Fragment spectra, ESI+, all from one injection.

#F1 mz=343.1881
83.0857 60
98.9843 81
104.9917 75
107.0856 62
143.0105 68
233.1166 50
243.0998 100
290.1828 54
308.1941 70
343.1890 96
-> Ion C14H32O7P+, likely [M+H]+ of C14H31O7P; structure open. This scan alone may not settle the call. (p = 0.71). Elutes at 8.1 min.
Chance of each structure for C14H31O7P [M+H]+: bis(2-butoxyethyl) 2-hydroxyethyl phosphate, CCCCOCCOP(=O)(OCCO)OCCOCCCC: 0.13; other: 0.87
Peak formulas, by exact mass: 83.0857 C6H11+; 98.9843 H4O4P+; 107.0856 C8H11+; 143.0105 C2H8O5P+; 243.0998 C8H20O6P+; 343.1890 precursor

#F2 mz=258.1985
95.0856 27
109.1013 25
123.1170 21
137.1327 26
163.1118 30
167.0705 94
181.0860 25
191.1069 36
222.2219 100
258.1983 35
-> Precursor loses HCl to 222.2219. By mass alone: 137.1327 C10H17+, 123.1170 C9H15+, 109.1013 C8H13+, 95.0856 C7H11+. Elutes at 8.2 min.

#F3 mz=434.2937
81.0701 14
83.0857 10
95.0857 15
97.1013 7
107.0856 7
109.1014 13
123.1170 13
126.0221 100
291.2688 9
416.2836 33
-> A weak lead: FA 20:1;O amide of taurine, C22H43NO5S, [M+H]+. (p = 0.78). Elutes at 8.2 min.
Peak formulas, by exact mass: 81.0701 C6H9+; 83.0857 C6H11+; 95.0857 C7H11+; 97.1013 C7H13+; 107.0856 C8H11+; 109.1014 C8H13+; 123.1170 C9H15+; 126.0221 C2H8NO3S+; 291.2688 C20H35O+; 416.2836 C22H42NO4S+ (loss of H2O)

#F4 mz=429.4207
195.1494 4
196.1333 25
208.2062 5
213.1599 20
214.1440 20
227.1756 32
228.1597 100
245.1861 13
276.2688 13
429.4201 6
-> Tentative composition C29H53N2+. Much of the strong signal is not assigned to this ion. Elutes at 8.2 min.

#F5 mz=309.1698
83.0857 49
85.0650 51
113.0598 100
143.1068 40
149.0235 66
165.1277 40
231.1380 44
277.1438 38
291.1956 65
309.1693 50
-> Ion C17H25O5+, likely [M+H]+ of C17H24O5; structure open. (p = 0.83). Elutes at 8.3 min.
Peak formulas, by exact mass: 83.0857 C6H11+; 85.0650 C5H9O+; 113.0598 C6H9O2+; 143.1068 C8H15O2+; 149.0235 C8H5O3+; 165.1277 C11H17O+; 231.1380 C15H19O2+ (loss of C2H6O3); 277.1438 C16H21O4+ (loss of CH4O); 309.1693 precursor

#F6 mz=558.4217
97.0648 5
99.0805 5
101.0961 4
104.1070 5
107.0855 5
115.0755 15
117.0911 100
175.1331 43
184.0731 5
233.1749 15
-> [M+NH4]+ of C27H56O10; best candidate, uncertain: PPG (9), CC(O)COC(C)COC(C)COC(C)COC(C)COC(C)COC(C)COC(C)COC(C)CO. (p = 0.64). Elutes at 8.3 min.
Chance of each structure for C27H56O10 [M+NH4]+: PPG (9), CC(O)COC(C)COC(C)COC(C)COC(C)COC(C)COC(C)COC(C)COC(C)CO: 0.64; other: 0.36
Peak formulas, by exact mass: 97.0648 C6H9O+; 99.0805 C6H11O+; 101.0961 C6H13O+; 107.0855 C8H11+; 115.0755 C6H11O2+; 117.0911 C6H13O2+; 175.1331 C9H19O3+; 233.1749 C12H25O4+

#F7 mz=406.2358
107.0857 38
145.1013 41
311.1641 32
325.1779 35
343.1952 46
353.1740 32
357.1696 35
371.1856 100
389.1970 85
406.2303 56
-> By mass alone: 145.1013 C11H13+, 107.0857 C8H11+. Elutes at 8.3 min.

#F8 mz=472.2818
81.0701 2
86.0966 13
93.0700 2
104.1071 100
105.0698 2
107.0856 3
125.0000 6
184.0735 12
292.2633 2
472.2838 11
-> By mass alone: 104.1071 C5H14NO+, 86.0966 C5H12N+. Tentative formulas, best first: C24H43NO6P+ (100% of fragment height). Elutes at 8.4 min.

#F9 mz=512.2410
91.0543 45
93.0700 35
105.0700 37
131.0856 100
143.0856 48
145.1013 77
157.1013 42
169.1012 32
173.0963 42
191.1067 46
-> Tentative formulas, best first: C25H39NO8P+ (100% of fragment height). Top candidate: [M+H]+ of C25H38NO8P. Assuming C25H39NO8P+: assigned ions: 191.1067 C12H15O2+, 173.0963 C12H13O+, 169.1012 C13H13+, 157.1013 C12H13+, 145.1013 C11H13+, 143.0856 C11H11+, 131.0856 C10H11+, 105.0700 C8H9+, 93.0700 C7H9+, 91.0543 C7H7+. Elutes at 8.4 min.

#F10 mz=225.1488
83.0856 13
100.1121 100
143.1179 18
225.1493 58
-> Ion formula C13H21O3+; adduct and structure open. This scan alone may not settle the call. Elutes at 8.4 min.

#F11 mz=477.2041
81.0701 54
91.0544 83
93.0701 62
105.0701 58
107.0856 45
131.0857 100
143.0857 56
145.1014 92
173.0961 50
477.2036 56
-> By mass alone: 145.1014 C11H13+, 143.0857 C11H11+, 131.0857 C10H11+, 107.0856 C8H11+, 105.0701 C8H9+, 93.0701 C7H9+, 91.0544 C7H7+, 81.0701 C6H9+. Tentative formulas, best first: C25H34O7P+ (100% of fragment height). Elutes at 8.5 min.

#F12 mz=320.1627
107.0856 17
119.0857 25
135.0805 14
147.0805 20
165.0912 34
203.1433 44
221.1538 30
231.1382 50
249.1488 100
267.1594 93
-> Tentative composition C15H27ClNO4+. (p = 0.75). Elutes at 8.5 min.
Peak formulas, by exact mass: 107.0856 C8H11+; 119.0857 C9H11+; 135.0805 C9H11O+; 147.0805 C10H11O+; 165.0912 C10H13O2+; 203.1433 C14H19O+; 221.1538 C14H21O2+ (loss of CH6ClNO2)

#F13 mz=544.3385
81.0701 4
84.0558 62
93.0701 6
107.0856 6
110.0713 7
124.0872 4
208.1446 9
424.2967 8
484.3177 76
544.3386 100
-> Ion C30H46N3O6+, likely [M+H]+ of C30H45N3O6; structure open. (p = 0.85). Elutes at 8.6 min.
Peak formulas, by exact mass: 81.0701 C6H9+; 84.0558 C3H6N3+; 93.0701 C7H9+; 107.0856 C8H11+; 110.0713 C5H8N3+; 124.0872 C6H10N3+; 208.1446 C11H18N3O+; 424.2967 C26H38N3O2+; 484.3177 C28H42N3O4+ (loss of C2H4O2); 544.3386 precursor

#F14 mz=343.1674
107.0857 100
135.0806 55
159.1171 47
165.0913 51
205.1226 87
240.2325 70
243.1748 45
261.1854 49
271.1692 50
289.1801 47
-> By mass alone: 165.0913 C10H13O2+, 159.1171 C12H15+, 135.0806 C9H11O+, 107.0857 C8H11+. Elutes at 8.6 min.

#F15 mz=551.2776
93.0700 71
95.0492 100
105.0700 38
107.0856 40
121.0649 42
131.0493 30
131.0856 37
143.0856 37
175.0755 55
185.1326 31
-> By mass alone: 143.0856 C11H11+, 131.0856 C10H11+, 121.0649 C8H9O+, 107.0856 C8H11+, 105.0700 C8H9+, 95.0492 C6H7O+, 93.0700 C7H9+. Tentative formulas, best first: C29H44O8P+ (100% of fragment height). Elutes at 8.7 min.

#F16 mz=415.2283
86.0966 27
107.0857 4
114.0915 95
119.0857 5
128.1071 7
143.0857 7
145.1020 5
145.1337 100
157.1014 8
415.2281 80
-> By mass alone: 157.1014 C12H13+, 145.1337 C7H17N2O+, 143.0857 C11H11+, 128.1071 C7H14NO+, 114.0915 C6H12NO+, 86.0966 C5H12N+. Elutes at 8.7 min.

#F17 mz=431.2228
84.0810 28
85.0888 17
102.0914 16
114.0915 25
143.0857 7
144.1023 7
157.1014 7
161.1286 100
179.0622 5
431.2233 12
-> By mass alone: 161.1286 C7H17N2O2+, 157.1014 C12H13+, 144.1023 C7H14NO2+, 143.0857 C11H11+, 114.0915 C6H12NO+, 102.0914 C5H12NO+, 84.0810 C5H10N+. Tentative formulas, best first: C22H37Cl2N2O2+ (100% of fragment height). Elutes at 8.7 min.

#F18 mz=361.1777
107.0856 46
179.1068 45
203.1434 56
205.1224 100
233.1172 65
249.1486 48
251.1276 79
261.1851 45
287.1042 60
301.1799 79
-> Tentative composition C18H30ClO5+. This ion alone may not settle the call. (p = 0.62). Elutes at 8.7 min.
Peak formulas, by exact mass: 107.0856 C8H11+; 179.1068 C11H15O2+; 249.1486 C15H21O3+; 261.1851 C17H25O2+ (loss of CH5ClO3); 287.1042 C14H20ClO4+ (loss of C4H10O)

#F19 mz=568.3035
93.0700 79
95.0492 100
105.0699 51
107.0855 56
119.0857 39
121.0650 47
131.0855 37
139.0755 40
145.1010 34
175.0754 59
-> Tentative formulas, best first: C29H47NO8P+ (100% of fragment height). Assuming C29H47NO8P+: fragment formulas: 175.0754 C11H11O2+, 145.1010 C11H13+, 139.0755 C8H11O2+, 131.0855 C10H11+, 121.0650 C8H9O+, 119.0857 C9H11+, 107.0855 C8H11+, 105.0699 C8H9+, 95.0492 C6H7O+, 93.0700 C7H9+. Elutes at 8.7 min.

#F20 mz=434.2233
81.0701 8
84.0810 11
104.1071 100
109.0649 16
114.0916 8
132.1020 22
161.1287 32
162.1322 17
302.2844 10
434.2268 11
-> By mass alone: 161.1287 C7H17N2O2+, 132.1020 C6H14NO2+, 114.0916 C6H12NO+, 109.0649 C7H9O+, 104.1071 C5H14NO+, 84.0810 C5H10N+, 81.0701 C6H9+. Elutes at 8.7 min.

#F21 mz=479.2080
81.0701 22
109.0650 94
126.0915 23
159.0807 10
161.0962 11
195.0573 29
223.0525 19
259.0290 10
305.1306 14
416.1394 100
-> By mass alone: 126.0915 C7H12NO+, 109.0650 C7H9O+, 81.0701 C6H9+. Elutes at 8.7 min.

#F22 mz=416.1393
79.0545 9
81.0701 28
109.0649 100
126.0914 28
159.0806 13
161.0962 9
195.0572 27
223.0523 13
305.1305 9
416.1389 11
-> Tentative composition C20H28Cl2NO4+. (p = 0.62). Elutes at 8.7 min.
Peak formulas, by exact mass: 79.0545 C6H7+; 81.0701 C6H9+; 109.0649 C7H9O+; 126.0914 C7H12NO+; 159.0806 C11H11O+; 161.0962 C11H13O+; 195.0572 C11H12ClO+; 223.0523 C12H12ClO2+; 305.1305 C18H22ClO2+; 416.1389 precursor

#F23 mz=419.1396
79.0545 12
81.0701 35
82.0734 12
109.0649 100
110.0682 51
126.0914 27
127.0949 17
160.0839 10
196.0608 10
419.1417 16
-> By mass alone: 126.0914 C7H12NO+, 109.0649 C7H9O+, 81.0701 C6H9+, 79.0545 C6H7+. Elutes at 8.7 min.

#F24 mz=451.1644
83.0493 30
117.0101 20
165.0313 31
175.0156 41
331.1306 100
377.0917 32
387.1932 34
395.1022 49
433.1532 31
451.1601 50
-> Precursor loses H2O to 433.1532, C4H8 to 395.1022. Tentative formulas, best first: C19H33O8P2+ (97% of fragment height); C24H29NaO5P+ (97% of fragment height). Top candidate: [M+H]+ of C19H32O8P2. Assuming C19H33O8P2+: assigned ions: 433.1532 C19H31O7P2+, 395.1022 C15H25O8P2+, 377.0917 C15H23O7P2+, 175.0156 C6H8O4P+, 165.0313 C5H10O4P+, 83.0493 C5H7O+. Elutes at 8.8 min.

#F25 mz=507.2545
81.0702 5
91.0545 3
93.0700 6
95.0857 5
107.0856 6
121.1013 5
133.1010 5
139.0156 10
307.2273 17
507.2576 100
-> By mass alone: 133.1010 C10H13+, 121.1013 C9H13+, 107.0856 C8H11+, 95.0857 C7H11+, 93.0700 C7H9+, 91.0545 C7H7+, 81.0702 C6H9+. Elutes at 8.9 min.

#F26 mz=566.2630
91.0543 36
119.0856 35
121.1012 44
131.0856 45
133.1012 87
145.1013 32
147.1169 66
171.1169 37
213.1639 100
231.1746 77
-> A weak lead: SQMG 16:4, C25H40O11S, [M+NH4]+. (p = 0.56). Elutes at 8.9 min.
Peak formulas, by exact mass: 91.0543 C7H7+; 119.0856 C9H11+; 121.1012 C9H13+; 131.0856 C10H11+; 133.1012 C10H13+; 145.1013 C11H13+; 147.1169 C11H15+; 171.1169 C13H15+; 213.1639 C16H21+; 231.1746 C16H23O+

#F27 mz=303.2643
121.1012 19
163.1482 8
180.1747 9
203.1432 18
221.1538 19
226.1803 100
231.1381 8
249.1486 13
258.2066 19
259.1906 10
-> Tentative composition C16H35N2O3+. (p = 0.60). Elutes at 9.0 min.
Peak formulas, by exact mass: 121.1012 C9H13+; 163.1482 C12H19+; 226.1803 C13H24NO2+ (loss of C3H11NO); 258.2066 C14H28NO3+ (loss of C2H7N)

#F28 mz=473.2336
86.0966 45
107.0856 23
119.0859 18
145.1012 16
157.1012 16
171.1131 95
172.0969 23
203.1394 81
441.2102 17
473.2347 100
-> By mass alone: 172.0969 C8H14NO3+, 171.1131 C8H15N2O2+, 157.1012 C12H13+, 145.1012 C11H13+, 119.0859 C9H11+, 107.0856 C8H11+, 86.0966 C5H12N+. Tentative formulas, best first: C18H37N2O12+ (95% of fragment height). Elutes at 9.0 min.

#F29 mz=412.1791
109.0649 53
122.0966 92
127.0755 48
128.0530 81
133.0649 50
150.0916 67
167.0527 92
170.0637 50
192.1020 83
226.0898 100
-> Tentative composition C20H30NO6S+. (p = 0.78). Elutes at 9.0 min.
Peak formulas, by exact mass: 109.0649 C7H9O+; 122.0966 C8H12N+; 127.0755 C7H11O2+; 128.0530 C6H10NS+; 133.0649 C9H9O+; 150.0916 C9H12NO+; 167.0527 C9H11OS+; 170.0637 C8H12NOS+; 192.1020 C11H14NO2+; 226.0898 C11H16NO2S+

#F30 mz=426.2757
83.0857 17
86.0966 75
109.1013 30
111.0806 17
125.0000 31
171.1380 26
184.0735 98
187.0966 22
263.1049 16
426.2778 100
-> Tentative composition C23H41NO4P+. (p = 0.53). Elutes at 9.0 min.
Peak formulas, by exact mass: 83.0857 C6H11+; 86.0966 C5H12N+; 109.1013 C8H13+; 111.0806 C7H11O+; 125.0000 C2H6O4P+; 184.0735 C5H15NO4P+; 426.2778 precursor

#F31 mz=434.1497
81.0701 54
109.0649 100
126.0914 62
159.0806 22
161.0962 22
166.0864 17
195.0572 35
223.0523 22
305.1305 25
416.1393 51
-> Ion C20H30Cl2NO5+, likely [M+H]+ of C20H29Cl2NO5; structure open. This scan alone may not settle the call. (p = 0.84). Elutes at 9.1 min.
Peak formulas, by exact mass: 81.0701 C6H9+; 109.0649 C7H9O+; 126.0914 C7H12NO+; 159.0806 C11H11O+; 161.0962 C11H13O+; 166.0864 C9H12NO2+; 195.0572 C11H12ClO+; 223.0523 C12H12ClO2+; 305.1305 C18H22ClO2+; 416.1393 C20H28Cl2NO4+ (loss of H2O)

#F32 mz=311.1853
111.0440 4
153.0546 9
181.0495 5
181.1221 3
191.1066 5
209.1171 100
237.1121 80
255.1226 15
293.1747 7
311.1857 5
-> Tentative composition C17H27O5+. (p = 0.83). Elutes at 9.1 min.
Peak formulas, by exact mass: 111.0440 C6H7O2+; 153.0546 C8H9O3+; 181.0495 C9H9O4+; 191.1066 C12H15O2+; 209.1171 C12H17O3+; 237.1121 C13H17O4+ (loss of C4H10O); 255.1226 C13H19O5+ (loss of C4H8); 293.1747 C17H25O4+ (loss of H2O); 311.1857 precursor

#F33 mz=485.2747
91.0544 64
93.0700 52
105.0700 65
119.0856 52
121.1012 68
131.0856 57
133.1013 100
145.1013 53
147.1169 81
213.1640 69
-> A weak lead: MGMG 16:4, C25H40O9, [M+H]+. (p = 0.60). Elutes at 9.1 min.
Peak formulas, by exact mass: 91.0544 C7H7+; 93.0700 C7H9+; 105.0700 C8H9+; 119.0856 C9H11+; 121.1012 C9H13+; 131.0856 C10H11+; 133.1013 C10H13+; 145.1013 C11H13+; 147.1169 C11H15+; 213.1640 C16H21+

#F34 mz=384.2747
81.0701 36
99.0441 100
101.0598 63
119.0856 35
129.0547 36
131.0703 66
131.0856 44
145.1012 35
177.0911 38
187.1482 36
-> A weak lead: FA 20:4;O3 methyl ester, C21H34O5, [M+NH4]+. (p = 0.68). Elutes at 9.2 min.
Peak formulas, by exact mass: 81.0701 C6H9+; 99.0441 C5H7O2+; 101.0598 C5H9O2+; 119.0856 C9H11+; 129.0547 C6H9O3+; 131.0703 C6H11O3+; 131.0856 C10H11+; 145.1012 C11H13+; 177.0911 C11H13O2+; 187.1482 C14H19+

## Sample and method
Source given for the study: Ocean Environmental Samples
Mass spectrometer: Q Exactive
Method: Q Exactive
Project: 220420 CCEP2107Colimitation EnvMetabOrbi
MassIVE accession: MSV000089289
